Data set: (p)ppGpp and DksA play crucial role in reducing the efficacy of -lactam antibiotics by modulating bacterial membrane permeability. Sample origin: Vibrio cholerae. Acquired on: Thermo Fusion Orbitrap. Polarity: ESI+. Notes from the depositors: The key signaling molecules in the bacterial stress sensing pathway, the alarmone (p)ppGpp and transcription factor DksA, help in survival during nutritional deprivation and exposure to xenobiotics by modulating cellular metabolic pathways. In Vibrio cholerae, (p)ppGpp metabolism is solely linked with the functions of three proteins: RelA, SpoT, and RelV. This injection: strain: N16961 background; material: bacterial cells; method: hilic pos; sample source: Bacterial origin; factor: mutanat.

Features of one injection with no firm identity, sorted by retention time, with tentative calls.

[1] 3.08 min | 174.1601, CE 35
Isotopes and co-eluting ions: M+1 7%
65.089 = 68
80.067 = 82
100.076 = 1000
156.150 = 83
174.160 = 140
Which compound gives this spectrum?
Ion C8H20N3O+, likely [M+H]+ of C8H19N3O; structure open.

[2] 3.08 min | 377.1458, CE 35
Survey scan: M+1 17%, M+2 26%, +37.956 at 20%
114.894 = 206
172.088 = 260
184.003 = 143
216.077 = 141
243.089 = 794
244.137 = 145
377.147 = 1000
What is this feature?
Likely Riboflavin, Cc1cc2nc3c(=O)[nH]c(=O)nc-3n(CC(O)C(O)C(O)CO)c2cc1C (C17H20N4O6, [M+H]+). Likely class: Pteridines and derivatives.
Candidates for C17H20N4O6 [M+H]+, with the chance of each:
  Riboflavin, Cc1cc2nc3c(=O)[nH]c(=O)nc-3n(CC(O)C(O)C(O)CO)c2cc1C: 0.75
  Cc1cc2nc3[nH]c(=O)n(CC(O)C(O)C(O)CO)c(=O)c3nc2cc1C: 0.06
  Cc1cc2nc(-c3nnco3)c(=O)n(CC(O)C(O)C(O)CO)c2cc1C: 0.04
  Cc1cccc2c1nc1c(=O)n(C)c(=O)nc-1n2CC(O)C(O)C(O)CO: 0.04
  something else: 0.11

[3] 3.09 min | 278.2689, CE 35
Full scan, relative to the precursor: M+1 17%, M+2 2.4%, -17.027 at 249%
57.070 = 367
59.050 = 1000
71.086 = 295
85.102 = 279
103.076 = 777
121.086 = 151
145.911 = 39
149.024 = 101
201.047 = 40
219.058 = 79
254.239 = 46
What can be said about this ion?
[M+NH4]+ of C15H32O3; a weak lead is 1-[2-(2-methoxyethoxy)ethoxy]decane, CCCCCCCCCCOCCOCCOC or something close to it. Likely class: Organooxygen compounds.
Candidates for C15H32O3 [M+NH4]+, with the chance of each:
  1-[2-(2-methoxyethoxy)ethoxy]decane, CCCCCCCCCCOCCOCCOC: 0.52
  2-(1-decoxypropan-2-yloxy)ethanol, CCCCCCCCCCOCC(C)OCCO: 0.04
  something else: 0.44

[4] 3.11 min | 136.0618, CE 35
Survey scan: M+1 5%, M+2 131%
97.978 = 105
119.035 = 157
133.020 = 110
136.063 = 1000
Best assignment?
Neutral losses: NH3 to 119.035. Composition C5H6N5+; not identified further.

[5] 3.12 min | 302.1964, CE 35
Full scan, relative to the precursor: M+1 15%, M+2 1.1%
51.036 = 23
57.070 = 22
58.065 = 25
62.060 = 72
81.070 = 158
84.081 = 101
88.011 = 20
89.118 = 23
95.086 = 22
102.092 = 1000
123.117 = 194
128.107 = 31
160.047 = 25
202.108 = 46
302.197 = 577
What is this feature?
[M+H]+ of C15H27NO5; best candidate, uncertain: CC1(C)CC(OC(=O)CCC(=O)O)CC(C)(C)N1CCO.
Candidates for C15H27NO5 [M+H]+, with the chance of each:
  CC1(C)CC(OC(=O)CCC(=O)O)CC(C)(C)N1CCO: 0.64
  CC1(C)CC(O)CC(C)(C)N1CCOC(=O)CCC(=O)O: 0.05
  CCON1C(C)(C)CC(OC(=O)CCC(=O)O)CC1(C)C: 0.04
  CC(O)N1C(C)(C)CC(OC(=O)CCC(=O)O)CC1(C)C: 0.03
  something else: 0.24

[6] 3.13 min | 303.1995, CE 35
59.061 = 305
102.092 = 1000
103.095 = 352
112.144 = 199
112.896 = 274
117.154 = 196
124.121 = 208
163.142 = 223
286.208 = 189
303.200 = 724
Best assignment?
Composition C15H28NO5+; not identified further. What was isolated is the M+1 isotope of that ion.

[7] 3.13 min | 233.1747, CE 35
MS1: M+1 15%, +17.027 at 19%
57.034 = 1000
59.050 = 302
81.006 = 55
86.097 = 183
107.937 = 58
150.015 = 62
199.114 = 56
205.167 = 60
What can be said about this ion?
Formula: undetermined. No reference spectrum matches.

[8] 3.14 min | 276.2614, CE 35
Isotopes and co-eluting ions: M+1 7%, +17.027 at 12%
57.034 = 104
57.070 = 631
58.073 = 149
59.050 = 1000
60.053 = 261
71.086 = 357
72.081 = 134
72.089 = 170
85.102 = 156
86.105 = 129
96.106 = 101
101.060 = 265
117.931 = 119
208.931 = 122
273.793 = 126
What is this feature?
Ion C16H35O3+, likely [M+H]+ of C16H34O3; structure open. What was isolated is the M+1 isotope of that ion.

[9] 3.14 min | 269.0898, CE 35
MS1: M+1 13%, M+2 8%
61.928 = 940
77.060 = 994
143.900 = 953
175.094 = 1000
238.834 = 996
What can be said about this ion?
Composition C10H18KN2O4+; not identified further. Another ion of the same compound would help confirm this.

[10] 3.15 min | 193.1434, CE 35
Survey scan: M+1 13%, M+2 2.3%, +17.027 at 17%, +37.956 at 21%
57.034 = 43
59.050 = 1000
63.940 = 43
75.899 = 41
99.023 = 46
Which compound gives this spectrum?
Ion C9H21O4+, likely [M+H]+ of C9H20O4; structure open.
Candidates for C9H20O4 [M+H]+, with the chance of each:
  2-[2-(2-hydroxypropoxy)propoxy]propan-1-ol, CC(O)COC(C)COC(C)CO: 0.30
  3-[3-(3-hydroxypropoxy)propoxy]propan-1-ol, OCCCOCCCOCCCO: 0.10
  CC(CO)OCCCOCCCO (in silico): 0.03
  something else: 0.57

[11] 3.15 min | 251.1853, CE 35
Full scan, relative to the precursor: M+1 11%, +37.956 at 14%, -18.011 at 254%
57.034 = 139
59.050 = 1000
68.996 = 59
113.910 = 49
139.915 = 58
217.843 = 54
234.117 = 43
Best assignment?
[M+H]+ of C12H26O5; a weak lead is Tetrapropylene glycol, CC(O)COC(C)COC(C)COC(C)CO or something close to it. Likely class: Organooxygen compounds.
Candidates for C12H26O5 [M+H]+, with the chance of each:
  Tetrapropylene glycol, CC(O)COC(C)COC(C)COC(C)CO: 0.37
  CC(O)COCC(C)OC(C)COCC(C)O: 0.07
  1-[2-[2-(2-hydroxypropoxy)propoxy]propoxy]propan-2-ol, CC(O)COCC(C)OCC(C)OCC(C)O: 0.06
  3-[3-[3-(3-hydroxypropoxy)propoxy]propoxy]propan-1-ol, OCCCOCCCOCCCOCCCO: 0.04
  something else: 0.46

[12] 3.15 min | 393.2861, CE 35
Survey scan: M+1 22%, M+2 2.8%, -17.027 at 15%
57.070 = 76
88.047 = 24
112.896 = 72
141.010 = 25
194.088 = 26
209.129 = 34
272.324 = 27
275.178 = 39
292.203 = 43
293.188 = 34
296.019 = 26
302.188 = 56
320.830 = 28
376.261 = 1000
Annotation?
Neutral losses: NH3 to 376.261. [M+NH4]+ of C21H33N3O3; a weak lead is CC(C)(C)C(=O)Nc1cc(NC(=O)C(C)(C)C)cc(NC(=O)C(C)(C)C)c1 or something close to it. Likely class: Benzene and substituted derivatives.
Candidates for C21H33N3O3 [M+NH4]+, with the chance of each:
  CC(C)(C)C(=O)Nc1cc(NC(=O)C(C)(C)C)cc(NC(=O)C(C)(C)C)c1: 0.36
  something else: 0.64

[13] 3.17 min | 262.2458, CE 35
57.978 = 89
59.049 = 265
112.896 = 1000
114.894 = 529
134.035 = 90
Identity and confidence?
Composition C15H33O3+; not identified further. What was isolated is the M+1 isotope of that ion. The spectrum may be mixed.

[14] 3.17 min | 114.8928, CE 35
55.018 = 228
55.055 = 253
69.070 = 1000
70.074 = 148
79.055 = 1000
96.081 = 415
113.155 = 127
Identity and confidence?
Formula: undetermined. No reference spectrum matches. The spectrum may be mixed.

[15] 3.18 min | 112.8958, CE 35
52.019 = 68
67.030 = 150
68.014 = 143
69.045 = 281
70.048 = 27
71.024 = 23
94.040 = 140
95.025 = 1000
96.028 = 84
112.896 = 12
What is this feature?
Formula: undetermined. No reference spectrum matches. The spectrum may be mixed.

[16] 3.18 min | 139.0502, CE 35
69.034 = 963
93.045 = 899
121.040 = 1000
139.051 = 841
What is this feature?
Neutral losses: H2O to 121.040, CH2O2 to 93.045. Ion C6H7N2O2+, likely [M+H]+ of C6H6N2O2; structure open. The spectrum may be mixed.
Candidates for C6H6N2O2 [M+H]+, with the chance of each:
  Urocanic acid, O=C(O)C=Cc1cnc[nH]1: 0.43
  2-aminonicotinic acid, Nc1ncccc1C(=O)O: 0.11
  Nicoxamat, O=C(NO)c1cccnc1: 0.10
  something else: 0.36

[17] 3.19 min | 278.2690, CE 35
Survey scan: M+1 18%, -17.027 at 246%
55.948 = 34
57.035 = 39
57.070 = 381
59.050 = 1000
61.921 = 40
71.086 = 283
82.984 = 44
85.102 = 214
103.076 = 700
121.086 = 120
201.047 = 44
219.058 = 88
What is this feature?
[M+NH4]+ of C15H32O3; a weak lead is 1-[2-(2-methoxyethoxy)ethoxy]decane, CCCCCCCCCCOCCOCCOC or something close to it. Likely class: Organooxygen compounds.
Candidates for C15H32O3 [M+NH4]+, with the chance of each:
  1-[2-(2-methoxyethoxy)ethoxy]decane, CCCCCCCCCCOCCOCCOC: 0.52
  2-(1-decoxypropan-2-yloxy)ethanol, CCCCCCCCCCOCC(C)OCCO: 0.04
  something else: 0.44

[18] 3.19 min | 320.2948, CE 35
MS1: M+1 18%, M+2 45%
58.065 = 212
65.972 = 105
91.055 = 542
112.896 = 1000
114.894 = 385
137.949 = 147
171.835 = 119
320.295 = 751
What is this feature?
Tentative composition C21H38NO+. Some main peaks are unassigned, so the spectrum may be mixed.

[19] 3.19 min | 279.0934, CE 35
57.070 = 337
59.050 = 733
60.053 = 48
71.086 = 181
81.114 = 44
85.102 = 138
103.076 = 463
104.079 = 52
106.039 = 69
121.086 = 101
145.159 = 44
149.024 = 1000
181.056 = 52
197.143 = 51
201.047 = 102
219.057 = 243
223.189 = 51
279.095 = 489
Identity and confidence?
Tentative composition C18H16OP+. The spectrum may be mixed.

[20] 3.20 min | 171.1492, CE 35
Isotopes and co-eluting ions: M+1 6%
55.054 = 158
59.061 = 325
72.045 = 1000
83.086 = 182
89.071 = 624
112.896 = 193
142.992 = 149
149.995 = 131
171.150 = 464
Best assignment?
[M+H]+ of C9H18N2O; best candidate, uncertain: 3-Cyclohexyl-1,1-dimethylurea, CN(C)C(=O)NC1CCCCC1.
Candidates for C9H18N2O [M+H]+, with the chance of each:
  3-Cyclohexyl-1,1-dimethylurea, CN(C)C(=O)NC1CCCCC1: 0.58
  N,N,4,4,6-pentamethyl-5,6-dihydro-1,3-oxazin-2-amine, CC1CC(C)(C)N=C(N(C)C)O1: 0.05
  something else: 0.37

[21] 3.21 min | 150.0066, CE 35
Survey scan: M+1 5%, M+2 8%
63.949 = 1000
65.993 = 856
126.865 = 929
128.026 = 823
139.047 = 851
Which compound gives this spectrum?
Composition C4H5KN3O+; not identified further. Another ion of the same compound would help confirm this. Some main peaks are unassigned, so the spectrum may be mixed.

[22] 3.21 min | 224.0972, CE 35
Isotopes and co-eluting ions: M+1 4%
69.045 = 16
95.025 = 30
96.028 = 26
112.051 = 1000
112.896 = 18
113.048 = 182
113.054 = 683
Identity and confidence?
Composition C8H11N6O2+; not identified further. What was isolated is the M+1 isotope of that ion.

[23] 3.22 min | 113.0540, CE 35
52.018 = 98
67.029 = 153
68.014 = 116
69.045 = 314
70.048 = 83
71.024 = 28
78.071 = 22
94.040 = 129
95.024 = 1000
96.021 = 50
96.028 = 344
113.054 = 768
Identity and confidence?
Likely Cytosine, N=c1ccnc(O)[nH]1 (C4H5N3O, [M+H]+). What was isolated is the M+1 isotope of that ion. The spectrum may be mixed.

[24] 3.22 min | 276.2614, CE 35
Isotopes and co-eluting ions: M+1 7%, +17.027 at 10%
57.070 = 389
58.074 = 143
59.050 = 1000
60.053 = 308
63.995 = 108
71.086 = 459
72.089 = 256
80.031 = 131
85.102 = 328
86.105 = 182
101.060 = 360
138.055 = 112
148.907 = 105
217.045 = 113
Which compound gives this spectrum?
Ion C16H35O3+, likely [M+H]+ of C16H34O3; structure open. What was isolated is the M+1 isotope of that ion.

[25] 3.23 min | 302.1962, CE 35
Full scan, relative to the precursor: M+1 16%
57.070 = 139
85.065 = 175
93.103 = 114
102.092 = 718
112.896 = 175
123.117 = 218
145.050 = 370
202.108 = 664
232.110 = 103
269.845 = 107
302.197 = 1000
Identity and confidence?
Ion C15H28NO5+, likely [M+H]+ of C15H27NO5; structure open.
Candidates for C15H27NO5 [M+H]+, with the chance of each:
  CC1(C)CC(O)CC(C)(C)N1CCOC(=O)CCC(=O)O: 0.28
  something else: 0.72
